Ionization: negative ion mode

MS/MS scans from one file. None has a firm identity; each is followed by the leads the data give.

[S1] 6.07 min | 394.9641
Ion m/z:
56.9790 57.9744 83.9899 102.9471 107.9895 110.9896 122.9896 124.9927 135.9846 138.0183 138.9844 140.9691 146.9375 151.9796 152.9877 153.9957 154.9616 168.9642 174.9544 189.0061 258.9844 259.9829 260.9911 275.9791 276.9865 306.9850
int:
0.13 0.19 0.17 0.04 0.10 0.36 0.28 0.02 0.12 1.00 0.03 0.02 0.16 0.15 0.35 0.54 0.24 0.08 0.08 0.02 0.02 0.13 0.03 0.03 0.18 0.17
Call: Likely Ellman's reagent, O=C(O)c1cc(SSc2ccc([N+](=O)[O-])c(C(=O)O)c2)ccc1[N+](=O)[O-] (C14H8N2O8S2, [M-H]-).

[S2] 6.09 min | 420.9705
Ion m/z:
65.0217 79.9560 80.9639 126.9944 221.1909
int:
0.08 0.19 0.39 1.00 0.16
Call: [M-H]- of C19H12Cl2O5S; best candidate, uncertain: Chlorophenol red, O=S1(=O)OC(c2ccc(O)c(Cl)c2)(c2ccc(O)c(Cl)c2)c2ccccc21.
Candidates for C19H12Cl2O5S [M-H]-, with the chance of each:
  Chlorophenol red, O=S1(=O)OC(c2ccc(O)c(Cl)c2)(c2ccc(O)c(Cl)c2)c2ccccc21 0.56
  O=C1C=CC(=C(c2ccc(O)c(Cl)c2)c2ccccc2S(=O)(=O)O)C=C1Cl 0.12
  other 0.32
Peak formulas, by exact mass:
  126.9944 = C6H4ClO-
  80.9639 = HO3S-

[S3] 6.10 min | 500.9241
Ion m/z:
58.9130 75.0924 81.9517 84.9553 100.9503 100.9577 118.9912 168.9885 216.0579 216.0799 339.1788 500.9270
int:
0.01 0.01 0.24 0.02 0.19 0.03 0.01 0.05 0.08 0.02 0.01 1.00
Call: Likely inorganic or metal-containing ion.

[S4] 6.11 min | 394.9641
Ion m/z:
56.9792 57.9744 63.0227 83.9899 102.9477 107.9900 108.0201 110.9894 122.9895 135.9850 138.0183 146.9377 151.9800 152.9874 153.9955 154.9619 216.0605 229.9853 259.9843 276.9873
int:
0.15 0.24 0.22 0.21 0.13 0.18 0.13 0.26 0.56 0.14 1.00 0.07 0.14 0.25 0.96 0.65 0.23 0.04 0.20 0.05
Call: Likely Ellman's reagent, O=C(O)c1cc(SSc2ccc([N+](=O)[O-])c(C(=O)O)c2)ccc1[N+](=O)[O-] (C14H8N2O8S2, [M-H]-).

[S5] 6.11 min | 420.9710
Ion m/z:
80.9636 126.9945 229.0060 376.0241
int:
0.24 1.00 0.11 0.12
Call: Likely Chlorophenol red, O=S1(=O)OC(c2ccc(O)c(Cl)c2)(c2ccc(O)c(Cl)c2)c2ccccc21 (C19H12Cl2O5S, [M-H]-). Class: Benzofurans.
Candidates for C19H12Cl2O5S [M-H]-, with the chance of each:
  Chlorophenol red, O=S1(=O)OC(c2ccc(O)c(Cl)c2)(c2ccc(O)c(Cl)c2)c2ccccc21 0.80
  other 0.20
Peak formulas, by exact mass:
  126.9945 = C6H4ClO- (*c1ccc(O)c(Cl)c1)
  80.9636 = HO3S-

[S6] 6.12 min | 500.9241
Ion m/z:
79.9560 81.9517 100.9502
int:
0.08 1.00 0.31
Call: Likely inorganic or metal-containing ion.

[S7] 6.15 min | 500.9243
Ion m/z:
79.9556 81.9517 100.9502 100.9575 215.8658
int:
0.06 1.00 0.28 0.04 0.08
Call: Likely inorganic or metal-containing ion.

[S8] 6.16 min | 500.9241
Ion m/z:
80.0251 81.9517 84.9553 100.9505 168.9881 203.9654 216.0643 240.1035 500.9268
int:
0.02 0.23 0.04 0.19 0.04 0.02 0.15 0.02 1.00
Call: Likely inorganic or metal-containing ion.

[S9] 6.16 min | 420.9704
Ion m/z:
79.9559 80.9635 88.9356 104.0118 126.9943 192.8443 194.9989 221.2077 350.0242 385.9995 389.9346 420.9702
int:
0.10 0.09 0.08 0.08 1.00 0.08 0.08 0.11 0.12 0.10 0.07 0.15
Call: [M-H]- of C19H12Cl2O5S; best candidate, uncertain: Chlorophenol red, O=S1(=O)OC(c2ccc(O)c(Cl)c2)(c2ccc(O)c(Cl)c2)c2ccccc21. This scan alone may not settle the call.
Candidates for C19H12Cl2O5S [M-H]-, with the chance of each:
  Chlorophenol red, O=S1(=O)OC(c2ccc(O)c(Cl)c2)(c2ccc(O)c(Cl)c2)c2ccccc21 0.51
  O=C1C=CC(=C(c2ccc(O)c(Cl)c2)c2ccccc2S(=O)(=O)O)C=C1Cl 0.10
  other 0.39
Peak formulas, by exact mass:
  420.9702 = C19H11Cl2O5S- precursor
  126.9943 = C6H4ClO-
  80.9635 = HO3S-

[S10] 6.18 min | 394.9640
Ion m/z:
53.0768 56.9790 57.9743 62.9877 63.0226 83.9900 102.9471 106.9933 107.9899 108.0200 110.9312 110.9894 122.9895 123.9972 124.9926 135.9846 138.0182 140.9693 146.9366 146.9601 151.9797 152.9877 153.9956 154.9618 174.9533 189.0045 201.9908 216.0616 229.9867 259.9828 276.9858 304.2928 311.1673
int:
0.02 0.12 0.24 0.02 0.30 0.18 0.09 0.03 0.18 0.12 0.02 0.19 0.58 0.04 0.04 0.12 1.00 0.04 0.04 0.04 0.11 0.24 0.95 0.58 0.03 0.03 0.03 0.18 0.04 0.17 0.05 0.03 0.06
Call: Likely Ellman's reagent, O=C(O)c1cc(SSc2ccc([N+](=O)[O-])c(C(=O)O)c2)ccc1[N+](=O)[O-] (C14H8N2O8S2, [M-H]-).

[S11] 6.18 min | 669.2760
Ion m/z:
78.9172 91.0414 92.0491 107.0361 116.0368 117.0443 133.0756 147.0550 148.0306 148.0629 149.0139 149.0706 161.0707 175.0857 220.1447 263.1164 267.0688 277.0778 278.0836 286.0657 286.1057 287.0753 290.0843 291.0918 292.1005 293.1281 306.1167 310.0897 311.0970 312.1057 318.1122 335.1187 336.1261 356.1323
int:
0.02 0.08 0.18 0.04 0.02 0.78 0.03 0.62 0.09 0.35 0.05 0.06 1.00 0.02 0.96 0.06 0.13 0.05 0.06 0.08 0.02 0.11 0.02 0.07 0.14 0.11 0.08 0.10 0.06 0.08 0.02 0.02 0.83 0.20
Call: [M+HCOO]- of C31H35F3N8O3; best candidate, uncertain: CN(C)CCN(C)C(=O)c1ccc(NC(=O)Nc2ccc(-c3nc(N4CCOCC4)c4ccn(CC(F)(F)F)c4n3)cc2)cc1. This scan alone may not settle the call.
Candidates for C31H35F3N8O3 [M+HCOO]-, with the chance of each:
  CN(C)CCN(C)C(=O)c1ccc(NC(=O)Nc2ccc(-c3nc(N4CCOCC4)c4ccn(CC(F)(F)F)c4n3)cc2)cc1 0.68
  other 0.32
Peak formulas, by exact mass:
  306.1167 = C13H16N5O4-
  220.1447 = C9H19FN3O2-
  117.0443 = C7H5N2-
  92.0491 = C6H6N-

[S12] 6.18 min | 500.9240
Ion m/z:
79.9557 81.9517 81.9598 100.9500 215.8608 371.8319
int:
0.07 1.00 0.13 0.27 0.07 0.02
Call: Likely inorganic or metal-containing ion.

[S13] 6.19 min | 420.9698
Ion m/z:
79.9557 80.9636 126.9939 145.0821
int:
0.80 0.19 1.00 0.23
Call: [M-H]- of C19H12Cl2O5S; best candidate, uncertain: Chlorophenol red, O=S1(=O)OC(c2ccc(O)c(Cl)c2)(c2ccc(O)c(Cl)c2)c2ccccc21. Class: Benzofurans.
Candidates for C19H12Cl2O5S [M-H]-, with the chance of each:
  Chlorophenol red, O=S1(=O)OC(c2ccc(O)c(Cl)c2)(c2ccc(O)c(Cl)c2)c2ccccc21 0.51
  O=C1C=CC(=C(c2ccc(O)c(Cl)c2)c2ccccc2S(=O)(=O)O)C=C1Cl 0.24
  other 0.25
Peak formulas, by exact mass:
  126.9939 = C6H4ClO-
  80.9636 = HO3S-

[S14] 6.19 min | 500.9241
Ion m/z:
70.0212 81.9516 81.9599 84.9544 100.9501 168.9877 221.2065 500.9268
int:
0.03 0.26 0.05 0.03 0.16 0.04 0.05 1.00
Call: Likely inorganic or metal-containing ion.

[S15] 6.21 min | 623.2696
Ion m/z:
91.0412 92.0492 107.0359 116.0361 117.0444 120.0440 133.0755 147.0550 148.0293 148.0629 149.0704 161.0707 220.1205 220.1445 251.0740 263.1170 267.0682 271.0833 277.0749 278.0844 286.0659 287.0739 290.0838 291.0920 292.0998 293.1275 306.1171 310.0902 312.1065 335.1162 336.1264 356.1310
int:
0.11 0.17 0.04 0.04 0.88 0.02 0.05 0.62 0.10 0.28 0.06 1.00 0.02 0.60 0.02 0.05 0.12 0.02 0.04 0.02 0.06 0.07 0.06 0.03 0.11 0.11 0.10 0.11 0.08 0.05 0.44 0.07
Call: [M-H]- of C31H35F3N8O3; best candidate, uncertain: CN(C)CCN(C)C(=O)c1ccc(NC(=O)Nc2ccc(-c3nc(N4CCOCC4)c4ccn(CC(F)(F)F)c4n3)cc2)cc1.
Candidates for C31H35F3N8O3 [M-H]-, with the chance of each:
  CN(C)CCN(C)C(=O)c1ccc(NC(=O)Nc2ccc(-c3nc(N4CCOCC4)c4ccn(CC(F)(F)F)c4n3)cc2)cc1 0.66
  other 0.34
Peak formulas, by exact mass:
  312.1065 = C15H14N5O3-
  310.0902 = C15H12N5O3-
  292.0998 = C10H13F3N5O2-
  290.0838 = C10H11F3N5O2-
  267.0682 = C8H10F3N4O3-
  220.1445 = C9H19FN3O2-
  149.0704 = C8H9N2O-
  148.0293 = C7H3FN3-
  133.0755 = C8H9N2-
  117.0444 = C7H5N2-
  92.0492 = C6H6N-

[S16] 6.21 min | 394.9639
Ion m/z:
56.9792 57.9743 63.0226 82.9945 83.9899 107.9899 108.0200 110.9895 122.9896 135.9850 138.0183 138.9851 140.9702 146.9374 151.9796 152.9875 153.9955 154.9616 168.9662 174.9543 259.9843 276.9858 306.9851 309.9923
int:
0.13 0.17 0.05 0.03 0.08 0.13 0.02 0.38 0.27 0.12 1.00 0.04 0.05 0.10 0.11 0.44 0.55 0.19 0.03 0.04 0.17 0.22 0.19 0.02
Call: Likely Ellman's reagent, O=C(O)c1cc(SSc2ccc([N+](=O)[O-])c(C(=O)O)c2)ccc1[N+](=O)[O-] (C14H8N2O8S2, [M-H]-).
